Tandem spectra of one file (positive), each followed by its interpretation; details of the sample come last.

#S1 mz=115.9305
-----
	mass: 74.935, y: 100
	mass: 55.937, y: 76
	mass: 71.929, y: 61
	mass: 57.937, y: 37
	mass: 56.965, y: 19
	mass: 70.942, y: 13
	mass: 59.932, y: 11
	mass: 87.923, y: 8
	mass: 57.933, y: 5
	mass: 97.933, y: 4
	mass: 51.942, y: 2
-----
Reads as inorganic or metal-containing ion. tR 14.2 min.

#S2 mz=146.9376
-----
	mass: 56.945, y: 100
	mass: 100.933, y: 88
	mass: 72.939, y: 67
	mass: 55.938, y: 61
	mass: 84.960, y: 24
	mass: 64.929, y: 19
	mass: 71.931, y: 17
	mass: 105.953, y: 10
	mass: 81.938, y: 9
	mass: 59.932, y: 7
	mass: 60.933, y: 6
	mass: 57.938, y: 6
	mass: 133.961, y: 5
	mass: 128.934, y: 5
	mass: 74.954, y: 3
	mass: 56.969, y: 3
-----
Reads as inorganic or metal-containing ion. tR 14.3 min.

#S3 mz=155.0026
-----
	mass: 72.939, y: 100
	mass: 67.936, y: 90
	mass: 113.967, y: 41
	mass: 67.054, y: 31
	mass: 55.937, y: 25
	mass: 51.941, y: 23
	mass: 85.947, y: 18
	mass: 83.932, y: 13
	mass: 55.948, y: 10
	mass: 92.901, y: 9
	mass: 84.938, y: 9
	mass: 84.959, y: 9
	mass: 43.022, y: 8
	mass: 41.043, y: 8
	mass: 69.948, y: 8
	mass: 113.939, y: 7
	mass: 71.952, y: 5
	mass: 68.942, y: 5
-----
Reads as inorganic or metal-containing ion. tR 14.3 min.

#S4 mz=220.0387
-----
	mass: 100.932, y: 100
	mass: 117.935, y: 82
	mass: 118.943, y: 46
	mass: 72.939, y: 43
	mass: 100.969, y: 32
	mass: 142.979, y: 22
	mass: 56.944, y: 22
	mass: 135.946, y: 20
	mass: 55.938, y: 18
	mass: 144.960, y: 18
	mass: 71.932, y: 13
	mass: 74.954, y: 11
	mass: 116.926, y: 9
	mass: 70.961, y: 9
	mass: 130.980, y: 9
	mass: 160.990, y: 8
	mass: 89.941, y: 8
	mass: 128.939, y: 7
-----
Reads as inorganic or metal-containing ion. tR 14.3 min.

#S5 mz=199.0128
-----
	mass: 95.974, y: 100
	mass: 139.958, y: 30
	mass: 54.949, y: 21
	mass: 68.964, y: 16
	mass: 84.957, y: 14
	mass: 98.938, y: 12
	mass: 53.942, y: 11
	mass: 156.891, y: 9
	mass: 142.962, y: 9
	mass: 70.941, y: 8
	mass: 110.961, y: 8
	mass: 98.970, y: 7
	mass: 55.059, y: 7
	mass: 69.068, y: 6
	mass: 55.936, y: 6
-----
Reads as inorganic or metal-containing ion. tR 14.3 min.

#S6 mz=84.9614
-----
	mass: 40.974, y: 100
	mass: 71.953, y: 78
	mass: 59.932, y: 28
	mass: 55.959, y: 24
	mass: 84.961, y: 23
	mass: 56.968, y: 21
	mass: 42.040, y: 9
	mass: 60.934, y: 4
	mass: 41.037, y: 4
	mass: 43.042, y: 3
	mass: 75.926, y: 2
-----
Reads as inorganic or metal-containing ion. tR 14.2 min.

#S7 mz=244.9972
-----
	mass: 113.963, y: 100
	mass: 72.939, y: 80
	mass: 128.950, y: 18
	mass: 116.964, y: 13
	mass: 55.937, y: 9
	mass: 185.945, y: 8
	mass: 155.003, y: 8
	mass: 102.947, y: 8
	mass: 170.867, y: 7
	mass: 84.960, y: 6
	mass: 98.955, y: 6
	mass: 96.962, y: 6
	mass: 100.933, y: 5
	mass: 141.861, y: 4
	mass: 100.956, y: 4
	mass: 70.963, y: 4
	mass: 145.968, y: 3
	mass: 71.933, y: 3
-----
Reads as metal adduct ion. tR 14.3 min.

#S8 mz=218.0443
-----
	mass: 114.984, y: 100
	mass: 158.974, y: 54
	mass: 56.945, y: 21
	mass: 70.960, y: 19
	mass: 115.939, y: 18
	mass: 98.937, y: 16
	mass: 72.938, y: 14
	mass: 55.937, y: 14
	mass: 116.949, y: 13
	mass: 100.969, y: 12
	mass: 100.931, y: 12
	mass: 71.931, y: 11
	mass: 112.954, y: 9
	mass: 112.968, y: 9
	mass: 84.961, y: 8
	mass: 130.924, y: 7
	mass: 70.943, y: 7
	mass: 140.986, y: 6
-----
Reads as inorganic or metal-containing ion. tR 14.4 min.

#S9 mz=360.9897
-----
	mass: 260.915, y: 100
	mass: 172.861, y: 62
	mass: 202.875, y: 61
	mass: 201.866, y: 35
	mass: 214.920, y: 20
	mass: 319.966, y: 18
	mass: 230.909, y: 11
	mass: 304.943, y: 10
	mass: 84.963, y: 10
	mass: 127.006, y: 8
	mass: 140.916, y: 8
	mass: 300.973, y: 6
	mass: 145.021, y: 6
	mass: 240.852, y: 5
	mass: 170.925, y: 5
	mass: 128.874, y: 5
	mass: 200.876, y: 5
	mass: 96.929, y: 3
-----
Reads as inorganic or metal-containing ion. tR 14.3 min.

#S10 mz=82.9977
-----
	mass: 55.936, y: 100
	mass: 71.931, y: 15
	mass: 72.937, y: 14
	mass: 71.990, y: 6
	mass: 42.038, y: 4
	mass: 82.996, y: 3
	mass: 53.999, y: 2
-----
Reads as inorganic or metal-containing ion. tR 14.2 min.

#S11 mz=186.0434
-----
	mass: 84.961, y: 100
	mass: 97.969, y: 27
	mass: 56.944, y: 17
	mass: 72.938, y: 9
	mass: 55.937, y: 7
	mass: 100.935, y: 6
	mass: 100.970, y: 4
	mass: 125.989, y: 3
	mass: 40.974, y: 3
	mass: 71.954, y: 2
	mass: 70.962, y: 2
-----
Reads as inorganic or metal-containing ion. tR 14.3 min.

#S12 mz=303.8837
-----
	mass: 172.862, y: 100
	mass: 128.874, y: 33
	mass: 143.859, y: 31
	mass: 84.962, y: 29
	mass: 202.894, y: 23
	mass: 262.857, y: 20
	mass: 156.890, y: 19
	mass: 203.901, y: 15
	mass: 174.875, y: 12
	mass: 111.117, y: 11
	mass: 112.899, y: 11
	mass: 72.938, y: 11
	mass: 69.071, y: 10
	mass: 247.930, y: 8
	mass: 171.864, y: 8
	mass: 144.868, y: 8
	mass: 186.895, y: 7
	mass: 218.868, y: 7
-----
Reads as inorganic or metal-containing ion. tR 14.4 min.

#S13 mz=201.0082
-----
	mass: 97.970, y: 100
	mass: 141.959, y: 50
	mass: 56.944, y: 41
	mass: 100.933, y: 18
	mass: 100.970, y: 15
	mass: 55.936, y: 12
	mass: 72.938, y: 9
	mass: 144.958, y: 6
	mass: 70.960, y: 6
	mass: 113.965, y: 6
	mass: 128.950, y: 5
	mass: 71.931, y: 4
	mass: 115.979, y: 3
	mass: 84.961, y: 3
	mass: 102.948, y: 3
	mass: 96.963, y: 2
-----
Reads as inorganic or metal-containing ion. tR 14.3 min.

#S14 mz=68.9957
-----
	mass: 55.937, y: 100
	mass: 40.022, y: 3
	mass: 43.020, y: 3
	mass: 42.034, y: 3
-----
Reads as inorganic or metal-containing ion. tR 14.2 min.

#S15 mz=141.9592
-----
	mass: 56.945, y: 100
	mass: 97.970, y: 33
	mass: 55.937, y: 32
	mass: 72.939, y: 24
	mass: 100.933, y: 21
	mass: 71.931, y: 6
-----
Reads as inorganic or metal-containing ion. tR 14.2 min.

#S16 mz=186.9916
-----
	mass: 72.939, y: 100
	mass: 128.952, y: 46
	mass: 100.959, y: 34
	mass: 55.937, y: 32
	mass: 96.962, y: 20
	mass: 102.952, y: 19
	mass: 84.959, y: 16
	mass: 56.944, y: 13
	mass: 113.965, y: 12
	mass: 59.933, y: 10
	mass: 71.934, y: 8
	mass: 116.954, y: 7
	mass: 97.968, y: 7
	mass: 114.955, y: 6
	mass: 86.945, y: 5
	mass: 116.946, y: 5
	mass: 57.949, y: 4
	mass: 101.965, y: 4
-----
Reads as inorganic or metal-containing ion. tR 14.3 min.

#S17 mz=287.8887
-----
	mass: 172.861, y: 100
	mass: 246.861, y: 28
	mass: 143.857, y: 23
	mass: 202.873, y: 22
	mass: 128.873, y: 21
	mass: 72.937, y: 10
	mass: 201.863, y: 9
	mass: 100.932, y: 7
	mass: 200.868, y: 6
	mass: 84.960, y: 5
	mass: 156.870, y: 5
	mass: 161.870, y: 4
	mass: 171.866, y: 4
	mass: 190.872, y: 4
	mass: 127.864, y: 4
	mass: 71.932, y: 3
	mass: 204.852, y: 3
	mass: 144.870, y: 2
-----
Reads as inorganic or metal-containing ion. tR 14.2 min.

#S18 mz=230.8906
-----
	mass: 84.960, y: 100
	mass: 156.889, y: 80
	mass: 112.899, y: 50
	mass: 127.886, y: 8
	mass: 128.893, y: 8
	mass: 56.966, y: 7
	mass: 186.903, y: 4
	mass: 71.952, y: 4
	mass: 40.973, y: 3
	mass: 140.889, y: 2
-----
Reads as inorganic or metal-containing ion. tR 14.2 min.

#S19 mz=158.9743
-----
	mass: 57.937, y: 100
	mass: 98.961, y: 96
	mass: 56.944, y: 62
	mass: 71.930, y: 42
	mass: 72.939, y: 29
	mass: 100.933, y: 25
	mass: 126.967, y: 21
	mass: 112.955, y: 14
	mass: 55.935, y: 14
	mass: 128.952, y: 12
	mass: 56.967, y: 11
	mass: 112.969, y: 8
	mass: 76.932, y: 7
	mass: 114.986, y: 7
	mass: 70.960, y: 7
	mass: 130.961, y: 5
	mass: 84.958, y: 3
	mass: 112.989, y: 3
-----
Reads as inorganic or metal-containing ion. tR 14.2 min.

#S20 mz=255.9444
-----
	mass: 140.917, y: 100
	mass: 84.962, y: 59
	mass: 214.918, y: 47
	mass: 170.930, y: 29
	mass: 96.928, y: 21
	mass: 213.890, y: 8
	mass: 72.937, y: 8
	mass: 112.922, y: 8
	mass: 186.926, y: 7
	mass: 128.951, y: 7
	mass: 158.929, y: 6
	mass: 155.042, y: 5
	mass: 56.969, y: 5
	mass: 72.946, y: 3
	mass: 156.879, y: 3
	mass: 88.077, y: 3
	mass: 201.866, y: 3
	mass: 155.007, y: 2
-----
Reads as inorganic or metal-containing ion. tR 14.2 min.

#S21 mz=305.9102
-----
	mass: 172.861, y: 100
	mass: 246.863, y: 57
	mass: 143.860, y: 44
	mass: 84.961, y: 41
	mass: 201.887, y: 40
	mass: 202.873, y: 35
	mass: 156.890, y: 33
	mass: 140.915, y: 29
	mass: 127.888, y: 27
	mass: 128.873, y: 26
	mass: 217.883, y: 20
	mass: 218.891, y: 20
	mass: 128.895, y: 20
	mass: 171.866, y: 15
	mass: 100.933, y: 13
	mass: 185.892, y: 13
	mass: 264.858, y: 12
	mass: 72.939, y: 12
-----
Reads as inorganic or metal-containing ion. tR 14.3 min.

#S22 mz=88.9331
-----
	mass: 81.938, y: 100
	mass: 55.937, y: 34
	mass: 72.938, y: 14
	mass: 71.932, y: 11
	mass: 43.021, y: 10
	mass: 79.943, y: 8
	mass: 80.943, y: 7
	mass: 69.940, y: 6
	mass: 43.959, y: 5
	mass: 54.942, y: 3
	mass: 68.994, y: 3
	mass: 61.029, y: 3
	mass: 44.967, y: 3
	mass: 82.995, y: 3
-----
Reads as inorganic or metal-containing ion. tR 14.2 min.

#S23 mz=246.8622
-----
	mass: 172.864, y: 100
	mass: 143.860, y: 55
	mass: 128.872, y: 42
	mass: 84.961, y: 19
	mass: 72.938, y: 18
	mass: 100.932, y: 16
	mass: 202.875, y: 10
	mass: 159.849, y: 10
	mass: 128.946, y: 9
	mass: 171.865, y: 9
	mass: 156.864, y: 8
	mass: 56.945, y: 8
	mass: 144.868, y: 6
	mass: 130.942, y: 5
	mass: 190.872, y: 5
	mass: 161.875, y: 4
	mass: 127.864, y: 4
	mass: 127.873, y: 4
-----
Reads as inorganic or metal-containing ion. tR 14.2 min.

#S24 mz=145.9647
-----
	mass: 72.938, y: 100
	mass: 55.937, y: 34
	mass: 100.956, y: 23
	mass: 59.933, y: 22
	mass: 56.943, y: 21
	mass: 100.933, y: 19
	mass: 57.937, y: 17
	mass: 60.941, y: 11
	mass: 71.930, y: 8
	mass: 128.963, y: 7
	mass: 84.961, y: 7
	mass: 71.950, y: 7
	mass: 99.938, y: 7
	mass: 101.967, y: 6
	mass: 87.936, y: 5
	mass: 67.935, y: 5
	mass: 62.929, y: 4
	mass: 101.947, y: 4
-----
Reads as inorganic or metal-containing ion. tR 14.3 min.

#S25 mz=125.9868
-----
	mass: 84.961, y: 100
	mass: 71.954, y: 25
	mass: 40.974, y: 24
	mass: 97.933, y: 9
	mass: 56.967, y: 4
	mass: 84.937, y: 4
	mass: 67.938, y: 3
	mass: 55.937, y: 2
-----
Reads as inorganic or metal-containing ion. This scan alone may not settle the call. tR 14.2 min.

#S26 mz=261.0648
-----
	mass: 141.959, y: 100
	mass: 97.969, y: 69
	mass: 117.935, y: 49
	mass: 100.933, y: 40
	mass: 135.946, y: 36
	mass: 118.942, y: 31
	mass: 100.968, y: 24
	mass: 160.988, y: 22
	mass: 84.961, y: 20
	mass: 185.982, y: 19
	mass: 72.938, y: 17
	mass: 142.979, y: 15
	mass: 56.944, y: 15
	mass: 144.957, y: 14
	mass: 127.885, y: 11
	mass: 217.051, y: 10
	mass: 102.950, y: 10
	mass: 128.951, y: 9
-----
Reads as inorganic or metal-containing ion. tR 14.3 min.

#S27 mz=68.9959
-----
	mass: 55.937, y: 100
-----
Reads as inorganic or metal-containing ion. This scan alone may not settle the call. tR 14.2 min.

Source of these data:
Source given for the study: unidentified soil organisms
Acquired on: TripleTOF 5600
Material: soil
Method: positive mode, TripleTOF 5600
Data set: Nitrogen deposition soil samples
